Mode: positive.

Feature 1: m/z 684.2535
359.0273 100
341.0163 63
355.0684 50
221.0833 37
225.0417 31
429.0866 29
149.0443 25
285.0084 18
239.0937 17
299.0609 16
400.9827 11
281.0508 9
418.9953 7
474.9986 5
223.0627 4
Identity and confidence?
Likely siloxane background ion. (p = 0.95). Elutes at 26.8 min.

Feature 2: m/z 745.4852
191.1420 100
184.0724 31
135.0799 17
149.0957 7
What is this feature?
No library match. Ranked ion formulas (unconfirmed): C35H75N2O10P2+ (66% of fragment height). Small ions: 149.0957 C10H13O+. Elutes at 25.3 min.

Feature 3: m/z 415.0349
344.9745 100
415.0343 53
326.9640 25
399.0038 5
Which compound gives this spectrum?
Likely inorganic or metal-containing ion. (p = 0.80). Elutes at 24.4 min.

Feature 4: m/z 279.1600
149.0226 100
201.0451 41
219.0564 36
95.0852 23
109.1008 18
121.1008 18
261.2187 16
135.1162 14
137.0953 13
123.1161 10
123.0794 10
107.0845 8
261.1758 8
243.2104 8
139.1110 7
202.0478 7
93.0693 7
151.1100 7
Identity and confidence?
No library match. Formula: undetermined. Small ions: 135.1162 C10H15+, 123.1161 C9H15+, 121.1008 C9H13+, 109.1008 C8H13+, 107.0845 C8H11+, 95.0852 C7H11+, 93.0693 C7H9+. Elutes at 24.6 min.

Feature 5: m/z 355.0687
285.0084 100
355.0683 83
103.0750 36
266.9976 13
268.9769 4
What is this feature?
Likely siloxane background ion. (p = 0.95). Elutes at 25.1 min.

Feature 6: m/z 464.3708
100.1117 100 C6H14N+
198.0060 36
123.0797 25 C8H11O+
97.0646 23 C6H9O+
171.1379 22 C10H19O2+
113.0586 21 C6H9O2+
109.1008 17 C8H13+
123.1163 16 C9H15+
99.0439 16 C5H7O2+
137.0959 13 C9H13O+
95.0854 13 C7H11+
241.2903 12
445.8807 11
276.8051 10
93.9163 9
125.9958 9
97.0995 9
97.0945 8
Identity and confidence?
Tentative composition C28H50NO4+. This scan alone may not settle the call. (p = 0.75). Elutes at 27.5 min.

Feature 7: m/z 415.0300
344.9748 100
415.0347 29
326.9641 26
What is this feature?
Likely inorganic or metal-containing ion. (p = 0.80). Elutes at 25.5 min.

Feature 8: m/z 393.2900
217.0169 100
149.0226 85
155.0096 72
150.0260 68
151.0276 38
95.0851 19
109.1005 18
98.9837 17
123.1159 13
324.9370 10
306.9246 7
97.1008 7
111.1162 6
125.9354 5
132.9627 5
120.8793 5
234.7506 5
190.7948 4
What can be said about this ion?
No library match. Formula: undetermined. Small ions: 123.1159 C9H15+, 111.1162 C8H15+, 109.1005 C8H13+, 97.1008 C7H13+, 95.0851 C7H11+. Elutes at 27.8 min.

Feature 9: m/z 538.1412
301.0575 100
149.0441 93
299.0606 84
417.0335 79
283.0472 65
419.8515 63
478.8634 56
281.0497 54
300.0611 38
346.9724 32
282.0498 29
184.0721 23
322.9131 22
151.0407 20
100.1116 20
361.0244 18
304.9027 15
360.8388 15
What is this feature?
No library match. Formula: undetermined. Small ions: 100.1116 C6H14N+. Elutes at 27.2 min.

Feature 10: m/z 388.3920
388.3921 100 precursor
296.3297 38 C20H42N+ (C7H8 lost)
91.0539 24 C7H7+
What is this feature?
[M]+ of C27H50N; a weak lead is N-Benzyldimethylstearyl ammonium, CCCCCCCCCCCCCCCCCC[N+](C)(C)Cc1ccccc1 or something close to it. (p = 0.64). Elutes at 25.9 min.
Chance of each structure for C27H50N [M]+: N-Benzyldimethylstearyl ammonium, CCCCCCCCCCCCCCCCCC[N+](C)(C)Cc1ccccc1 (0.64); other (0.36)

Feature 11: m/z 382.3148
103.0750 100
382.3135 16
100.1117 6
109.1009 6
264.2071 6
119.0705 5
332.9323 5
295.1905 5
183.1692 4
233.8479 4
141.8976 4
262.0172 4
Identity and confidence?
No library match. Formula: undetermined. Small ions: 119.0705 C5H11O3+, 109.1009 C8H13+, 100.1117 C6H14N+. Elutes at 25.4 min.

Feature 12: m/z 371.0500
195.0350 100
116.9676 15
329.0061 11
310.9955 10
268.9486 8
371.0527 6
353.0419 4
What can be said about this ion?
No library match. Ranked ion formulas (unconfirmed): C15H16FN2O4S2+ (91% of fragment height). Elutes at 23.6 min.

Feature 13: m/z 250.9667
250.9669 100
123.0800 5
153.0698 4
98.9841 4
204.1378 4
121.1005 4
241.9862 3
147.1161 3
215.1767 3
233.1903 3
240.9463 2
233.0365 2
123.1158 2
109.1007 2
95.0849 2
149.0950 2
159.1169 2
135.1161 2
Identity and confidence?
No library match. Formula: undetermined. Elutes at 27.0 min.

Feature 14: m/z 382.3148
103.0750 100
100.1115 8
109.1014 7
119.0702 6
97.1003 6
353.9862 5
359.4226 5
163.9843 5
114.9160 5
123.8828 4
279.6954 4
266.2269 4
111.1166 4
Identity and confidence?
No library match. Formula: undetermined. Small ions: 119.0702 C5H11O3+, 109.1014 C8H13+, 100.1115 C6H14N+, 97.1003 C7H13+. Elutes at 24.4 min.

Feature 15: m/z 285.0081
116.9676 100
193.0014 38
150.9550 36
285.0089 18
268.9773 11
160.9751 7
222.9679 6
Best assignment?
Likely inorganic or metal-containing ion. (p = 0.80). Elutes at 26.6 min.

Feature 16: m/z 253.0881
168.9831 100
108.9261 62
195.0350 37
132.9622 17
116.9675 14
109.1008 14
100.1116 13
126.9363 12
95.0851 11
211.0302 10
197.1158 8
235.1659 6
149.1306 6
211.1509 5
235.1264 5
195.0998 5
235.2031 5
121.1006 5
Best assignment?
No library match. Formula: undetermined. Small ions: 109.1008 C8H13+, 95.0851 C7H11+. Elutes at 25.1 min.

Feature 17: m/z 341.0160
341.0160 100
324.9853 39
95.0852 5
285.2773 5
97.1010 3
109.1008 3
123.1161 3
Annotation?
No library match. Ranked ion formulas (unconfirmed): C10H15O9P2+ (59% of fragment height). Small ions: 123.1161 C9H15+, 109.1008 C8H13+, 97.1010 C7H13+, 95.0852 C7H11+. Elutes at 26.5 min.

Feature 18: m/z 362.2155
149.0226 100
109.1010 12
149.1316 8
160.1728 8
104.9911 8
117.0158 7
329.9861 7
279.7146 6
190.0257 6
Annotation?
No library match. Formula: undetermined. Small ions: 149.1316 C11H17+, 109.1010 C8H13+. Elutes at 25.8 min.

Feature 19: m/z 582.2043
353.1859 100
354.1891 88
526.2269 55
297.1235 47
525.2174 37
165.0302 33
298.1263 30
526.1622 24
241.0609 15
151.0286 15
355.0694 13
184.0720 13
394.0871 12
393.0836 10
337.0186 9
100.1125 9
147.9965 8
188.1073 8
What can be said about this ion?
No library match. Formula: undetermined. Small ions: 100.1125 C6H14N+. Elutes at 23.4 min.

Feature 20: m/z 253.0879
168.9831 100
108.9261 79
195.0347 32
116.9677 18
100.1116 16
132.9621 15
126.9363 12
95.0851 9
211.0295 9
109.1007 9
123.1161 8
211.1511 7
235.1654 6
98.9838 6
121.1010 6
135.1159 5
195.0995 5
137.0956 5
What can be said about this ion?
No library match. Formula: undetermined. Small ions: 135.1159 C10H15+, 123.1161 C9H15+, 121.1010 C9H13+, 109.1007 C8H13+, 95.0851 C7H11+. Elutes at 27.3 min.

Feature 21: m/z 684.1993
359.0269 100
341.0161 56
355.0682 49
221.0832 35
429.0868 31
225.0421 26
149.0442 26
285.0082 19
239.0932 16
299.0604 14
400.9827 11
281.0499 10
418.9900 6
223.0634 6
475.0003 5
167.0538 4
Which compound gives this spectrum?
Likely siloxane background ion. (p = 0.95). Elutes at 25.7 min.

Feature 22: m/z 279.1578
149.0226 100 C8H5O3+
261.2191 18
109.1006 17 C8H13+
95.0852 17 C7H11+
219.0559 14
137.0951 13 C9H13O+
121.1005 12 C9H13+
201.0453 11
123.1162 9 C9H15+
135.1160 9 C10H15+
137.1319 8 C10H17+
139.1119 7 C9H15O+
147.1159 7 C11H15+
261.1624 7
119.0844 7 C9H11+
223.1687 7 C14H23O2+ (C2O2 lost)
111.0799 7 C7H11O+
107.0855 6 C8H11+
What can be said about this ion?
C16H23O4+; most likely C16H22O4 as [M+H]+. No structure assigned. Class: Benzene and substituted derivatives. (p = 0.93). Elutes at 27.7 min.
Chance of each structure for C16H22O4 [M+H]+: Dibutyl phthalate, CCCCOC(=O)c1ccccc1C(=O)OCCCC (0.20); Diisobutyl phthalate, CC(C)COC(=O)c1ccccc1C(=O)OCC(C)C (0.11); MEHP, CCCCC(CC)COC(=O)c1ccccc1C(=O)O (0.06); Octyl hydrogen phthalate, CCCCCCCCOC(=O)c1ccccc1C(=O)O (0.04); other (0.59)

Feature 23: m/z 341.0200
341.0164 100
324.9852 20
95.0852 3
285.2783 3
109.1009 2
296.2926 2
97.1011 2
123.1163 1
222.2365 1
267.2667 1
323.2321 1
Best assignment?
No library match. Formula: undetermined. Small ions: 123.1163 C9H15+, 109.1009 C8H13+, 97.1011 C7H13+, 95.0852 C7H11+. Elutes at 25.2 min.

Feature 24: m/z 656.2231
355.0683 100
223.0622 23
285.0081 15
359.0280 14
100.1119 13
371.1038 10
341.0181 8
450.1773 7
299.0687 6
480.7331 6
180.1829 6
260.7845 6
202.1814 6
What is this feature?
Likely siloxane background ion. (p = 0.95). Elutes at 26.3 min.

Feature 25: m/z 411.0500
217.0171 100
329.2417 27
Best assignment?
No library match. Ranked ion formulas (unconfirmed): C12H15N2O14+ (59% of fragment height). Elutes at 27.2 min.

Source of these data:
Organism or sample type: Mus musculus
Mass spectrometer: LTQ Orbitrap Velos
Method: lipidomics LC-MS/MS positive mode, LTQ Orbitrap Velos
Time: 1 days
Material: lung
Data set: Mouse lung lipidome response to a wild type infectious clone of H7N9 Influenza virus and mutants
